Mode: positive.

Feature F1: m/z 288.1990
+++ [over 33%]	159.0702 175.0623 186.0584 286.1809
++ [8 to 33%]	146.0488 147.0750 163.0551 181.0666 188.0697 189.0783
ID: Ion formula C18H26NO2+; adduct and structure open. tR 6.5 min.

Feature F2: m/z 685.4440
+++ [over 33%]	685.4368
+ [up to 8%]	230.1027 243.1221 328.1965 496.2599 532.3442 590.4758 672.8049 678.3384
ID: Best ion formula, uncertain: C42H63NaO4P+. This ion alone may not settle the call. tR 6.9 min.

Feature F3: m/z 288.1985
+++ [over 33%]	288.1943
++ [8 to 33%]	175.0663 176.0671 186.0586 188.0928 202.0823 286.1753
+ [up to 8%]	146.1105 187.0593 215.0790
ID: Best ion formula, uncertain: C18H26NO2+. This scan alone may not settle the call. tR 5.7 min.

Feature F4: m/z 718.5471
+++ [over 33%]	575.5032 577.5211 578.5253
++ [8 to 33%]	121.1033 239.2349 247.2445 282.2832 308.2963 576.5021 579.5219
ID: Probably PE 34:1, C39H76NO8P, as [M+H]+. tR 6.9 min.
Peak formulas, by exact mass: 578.5253: C33H73NO4P+ (loss of C6H4O4); 577.5211: C37H69O4+ (loss of C2H8NO4P); 576.5021: C36H66NO4+ (loss of C3H11O4P); 575.5032: C37H67O4+ (loss of C2H10NO4P); 308.2963: C20H38NO+; 247.2445: C18H31+; 239.2349: C16H31O+

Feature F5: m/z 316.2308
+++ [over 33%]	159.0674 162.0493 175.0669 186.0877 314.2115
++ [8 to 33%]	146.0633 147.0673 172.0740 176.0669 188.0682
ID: Best ion formula, uncertain: C20H30NO2+. This scan alone may not settle the call. tR 5.2 min.

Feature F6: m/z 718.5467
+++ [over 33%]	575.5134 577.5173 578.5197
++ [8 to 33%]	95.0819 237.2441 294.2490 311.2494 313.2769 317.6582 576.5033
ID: Best ion formula, uncertain: C39H77NO8P+. This scan alone may not settle the call. tR 5.6 min.
Peak formulas, by exact mass: 577.5173: C37H69O4+ (loss of C2H8NO4P); 575.5134: C34H72O4P+ (loss of C5H5NO4)

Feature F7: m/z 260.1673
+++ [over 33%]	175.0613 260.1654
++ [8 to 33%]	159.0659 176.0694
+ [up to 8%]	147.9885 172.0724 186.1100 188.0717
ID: Likely calcium adduct ion: CaC15H26N+. tR 6.1 min.

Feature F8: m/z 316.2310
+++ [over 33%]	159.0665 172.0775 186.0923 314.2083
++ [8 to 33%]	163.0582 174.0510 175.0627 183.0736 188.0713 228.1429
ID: Best ion formula, uncertain: C20H30NO2+. tR 5.2 min.
Peak formulas, by exact mass: 188.0713: C11H10NO2+ (loss of C9H20); 186.0923: C12H12NO+ (loss of C8H18O); 172.0775: C11H10NO+ (loss of C9H20O)

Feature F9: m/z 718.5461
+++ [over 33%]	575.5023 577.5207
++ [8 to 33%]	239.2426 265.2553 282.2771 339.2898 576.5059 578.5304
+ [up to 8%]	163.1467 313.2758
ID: Probably PE 34:1, C39H76NO8P, as [M+H]+. tR 6.3 min.
Peak formulas, by exact mass: 578.5304: C33H73NO4P+ (loss of C6H4O4); 577.5207: C37H69O4+ (loss of C2H8NO4P); 575.5023: C37H67O4+ (loss of C2H10NO4P); 339.2898: C21H39O3+; 313.2758: C19H37O3+; 282.2771: C18H36NO+; 265.2553: C18H33O+; 163.1467: C12H19+

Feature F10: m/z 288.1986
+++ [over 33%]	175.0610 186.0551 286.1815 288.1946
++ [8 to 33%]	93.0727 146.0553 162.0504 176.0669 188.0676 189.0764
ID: Likely calcium adduct ion: CaC17H30N+. tR 5.2 min.

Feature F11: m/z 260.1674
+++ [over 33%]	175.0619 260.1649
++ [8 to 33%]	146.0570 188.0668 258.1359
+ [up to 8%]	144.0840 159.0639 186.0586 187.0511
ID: C16H22NO2+; most likely C16H21NO2 as [M+H]+. No structure assigned. This scan alone may not settle the call. tR 6.3 min.
Chance of each structure for C16H21NO2 [M+H]+: 2-heptyl-3-hydroxy-4(1H)-Quinolone, CCCCCCCc1nc2ccccc2c(O)c1O 0.38; 2-heptan-2-yl-3-hydroxy-1H-quinolin-4-one, CCCCCC(C)c1[nH]c2ccccc2c(=O)c1O 0.05; something else 0.57

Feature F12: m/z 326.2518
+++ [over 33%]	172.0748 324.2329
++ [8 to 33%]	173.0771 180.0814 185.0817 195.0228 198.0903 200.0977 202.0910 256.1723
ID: Best ion formula, uncertain: C22H32NO+. This scan alone may not settle the call. tR 5.2 min.
Peak formulas, by exact mass: 256.1723: C17H22NO+ (loss of C5H10); 198.0903: C13H12NO+ (loss of C9H20); 172.0748: C11H10NO+ (loss of C11H22)
Chance of each structure for C22H31NO [M+H]+: 3-[(E)-dodec-1-enyl]-2-methyl-1H-quinolin-4-one, CCCCCCCCCCC=Cc1c(C)[nH]c2ccccc2c1=O 0.09; 2-[(E)-tridec-4-enyl]-1H-quinolin-4-one, CCCCCCCCC=CCCCc1cc(=O)c2ccccc2[nH]1 0.04; 2-[(Z)-dodec-5-enyl]-1-methylquinolin-4-one, CCCCCCC=CCCCCc1cc(=O)c2ccccc2n1C 0.03; 2-[(E)-dodec-1-enyl]-1-methylquinolin-4-one, CCCCCCCCCCC=Cc1cc(=O)c2ccccc2n1C 0.03; something else 0.81

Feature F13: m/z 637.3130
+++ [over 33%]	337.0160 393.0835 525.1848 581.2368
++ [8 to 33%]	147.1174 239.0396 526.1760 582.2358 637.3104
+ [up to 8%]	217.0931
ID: Best ion formula, uncertain: C33H51O8P2+. This scan alone may not settle the call. tR 6.2 min.
Peak formulas, by exact mass: 637.3104: C33H51O8P2+ (precursor); 581.2368: C29H43O8P2+ (loss of C4H8); 525.1848: C25H35O8P2+ (loss of C8H16); 393.0835: C15H23O8P2+; 147.1174: C11H15+
Chance of each structure for C33H50O8P2 [M+H]+: CC(C)(C)c1ccc(OP2(=O)OCC3(CO2)COP(=O)(Oc2ccc(C(C)(C)C)cc2C(C)(C)C)OC3)c(C(C)(C)C)c1 0.30; something else 0.70

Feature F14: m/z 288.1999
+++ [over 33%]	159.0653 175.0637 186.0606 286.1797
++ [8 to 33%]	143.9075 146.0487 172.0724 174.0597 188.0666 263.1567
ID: Best ion formula, uncertain: C18H26NO2+. This scan alone may not settle the call. tR 5.8 min.

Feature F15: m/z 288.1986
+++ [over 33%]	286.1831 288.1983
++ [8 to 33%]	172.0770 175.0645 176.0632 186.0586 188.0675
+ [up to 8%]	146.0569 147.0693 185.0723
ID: Likely calcium adduct ion: CaC17H30N+. tR 5.3 min.

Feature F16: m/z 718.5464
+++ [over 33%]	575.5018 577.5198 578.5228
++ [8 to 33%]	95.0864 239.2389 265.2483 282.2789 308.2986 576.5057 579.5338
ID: Probably PE 34:1, C39H76NO8P, as [M+H]+. tR 6.7 min.
Peak formulas, by exact mass: 579.5338: C37H71O4+ (loss of C2H6NO4P); 577.5198: C37H69O4+ (loss of C2H8NO4P); 282.2789: C18H36NO+; 239.2389: C16H31O+; 95.0864: C7H11+

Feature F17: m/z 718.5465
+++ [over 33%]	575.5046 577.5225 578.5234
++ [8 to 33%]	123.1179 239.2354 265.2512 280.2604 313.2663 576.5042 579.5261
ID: Probably PE 34:1, C39H76NO8P, as [M+H]+. tR 6.0 min.
Peak formulas, by exact mass: 577.5225: C37H69O4+ (loss of C2H8NO4P); 575.5046: C37H67O4+ (loss of C2H10NO4P); 280.2604: C18H34NO+; 265.2512: C18H33O+; 239.2354: C16H31O+; 123.1179: C9H15+

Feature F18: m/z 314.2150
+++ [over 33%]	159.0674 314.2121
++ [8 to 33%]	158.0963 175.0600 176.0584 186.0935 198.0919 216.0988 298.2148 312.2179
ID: Ion formula C20H28NO2+; adduct and structure open. This scan alone may not settle the call. tR 5.1 min.

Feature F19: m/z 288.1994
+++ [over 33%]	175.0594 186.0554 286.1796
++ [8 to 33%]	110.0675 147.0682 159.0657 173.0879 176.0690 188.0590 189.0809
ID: Best ion formula, uncertain: C18H26NO2+. This scan alone may not settle the call. tR 5.1 min.

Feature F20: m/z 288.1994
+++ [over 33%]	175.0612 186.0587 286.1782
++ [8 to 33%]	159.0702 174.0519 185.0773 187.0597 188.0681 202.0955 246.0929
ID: Likely calcium adduct ion: CaC17H30N+. tR 5.3 min.

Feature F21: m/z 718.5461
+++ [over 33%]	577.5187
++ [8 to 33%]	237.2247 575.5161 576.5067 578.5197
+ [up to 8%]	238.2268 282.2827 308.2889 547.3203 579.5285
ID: Best ion formula, uncertain: C39H77NO8P+. Likely class: Glycerophospholipids. tR 5.9 min.
Peak formulas, by exact mass: 577.5187: C37H69O4+ (loss of C2H8NO4P); 576.5067: C33H71NO4P+ (loss of C6H6O4); 575.5161: C34H72O4P+ (loss of C5H5NO4)

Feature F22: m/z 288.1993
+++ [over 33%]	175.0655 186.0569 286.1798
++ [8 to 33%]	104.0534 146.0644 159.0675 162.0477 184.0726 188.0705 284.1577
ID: Best ion formula, uncertain: C18H26NO2+. tR 6.8 min.

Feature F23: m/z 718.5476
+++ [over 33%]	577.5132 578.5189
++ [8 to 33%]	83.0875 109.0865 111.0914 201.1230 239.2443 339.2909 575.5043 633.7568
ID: Best ion formula, uncertain: C39H77NO8P+. This scan alone may not settle the call. tR 5.6 min.
Peak formulas, by exact mass: 575.5043: C37H67O4+ (loss of C2H10NO4P); 339.2909: C21H39O3+

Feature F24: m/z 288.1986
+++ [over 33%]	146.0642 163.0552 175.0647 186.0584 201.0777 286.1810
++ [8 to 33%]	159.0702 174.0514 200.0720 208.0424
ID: Best ion formula, uncertain: C18H26NO2+. This scan alone may not settle the call. tR 5.9 min.

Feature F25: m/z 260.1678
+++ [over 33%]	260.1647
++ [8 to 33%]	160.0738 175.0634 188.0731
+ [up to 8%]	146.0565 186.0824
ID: Likely 2-heptyl-3-hydroxy-4(1H)-Quinolone, CCCCCCCc1nc2ccccc2c(O)c1O (C16H21NO2, [M+H]+). tR 6.5 min.
Peak formulas, by exact mass: 260.1647: C16H22NO2+ (precursor); 160.0738: C10H10NO+ (loss of C6H12O)
Chance of each structure for C16H21NO2 [M+H]+: 2-heptyl-3-hydroxy-4(1H)-Quinolone, CCCCCCCc1nc2ccccc2c(O)c1O 0.80; something else 0.20

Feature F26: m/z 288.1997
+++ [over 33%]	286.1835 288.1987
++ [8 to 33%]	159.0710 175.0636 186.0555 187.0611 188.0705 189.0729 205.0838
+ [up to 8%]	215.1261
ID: Best ion formula, uncertain: C18H26NO2+. This scan alone may not settle the call. tR 5.3 min.

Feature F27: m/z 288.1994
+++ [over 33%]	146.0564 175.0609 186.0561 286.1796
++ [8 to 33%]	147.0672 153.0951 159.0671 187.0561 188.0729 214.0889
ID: Likely calcium adduct ion: CaC17H30N+. tR 5.1 min.

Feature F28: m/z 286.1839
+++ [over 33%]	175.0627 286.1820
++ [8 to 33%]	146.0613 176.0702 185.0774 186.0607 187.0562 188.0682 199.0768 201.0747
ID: Best ion formula, uncertain: C18H24NO2+. This scan alone may not settle the call. tR 6.9 min.
Peak formulas, by exact mass: 286.1820: C18H24NO2+ (precursor); 199.0768: C13H11O2+ (loss of C5H13N); 176.0702: C10H10NO2+ (loss of C8H14); 146.0613: C9H8NO+ (loss of C9H16O)
Chance of each structure for C18H23NO2 [M+H]+: 1-hydroxy-2-(non-1-en-1-yl)quinolin-4-one, CCCCCCCC=Cc1cc(=O)c2ccccc2n1O 0.33; CCCCCCCC=Cc1[nH]c2ccccc2c(=O)c1O (in silico) 0.04; something else 0.63

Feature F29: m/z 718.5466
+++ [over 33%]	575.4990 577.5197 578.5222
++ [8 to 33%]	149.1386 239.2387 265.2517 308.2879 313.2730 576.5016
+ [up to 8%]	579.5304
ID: Probably PE 34:1, C39H76NO8P, as [M+H]+. tR 6.8 min.
Peak formulas, by exact mass: 578.5222: C33H73NO4P+ (loss of C6H4O4); 577.5197: C37H69O4+ (loss of C2H8NO4P); 313.2730: C19H37O3+; 265.2517: C18H33O+; 239.2387: C16H31O+

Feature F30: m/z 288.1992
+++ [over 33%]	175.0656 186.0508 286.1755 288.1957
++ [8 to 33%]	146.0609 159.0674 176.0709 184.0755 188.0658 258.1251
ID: Best ion formula, uncertain: C18H26NO2+. This scan alone may not settle the call. Some main peaks are unassigned, so the spectrum may be mixed. tR 6.7 min.

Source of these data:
Organism: Pseudomonas aeruginosa
Instrument: microTOF LC
Study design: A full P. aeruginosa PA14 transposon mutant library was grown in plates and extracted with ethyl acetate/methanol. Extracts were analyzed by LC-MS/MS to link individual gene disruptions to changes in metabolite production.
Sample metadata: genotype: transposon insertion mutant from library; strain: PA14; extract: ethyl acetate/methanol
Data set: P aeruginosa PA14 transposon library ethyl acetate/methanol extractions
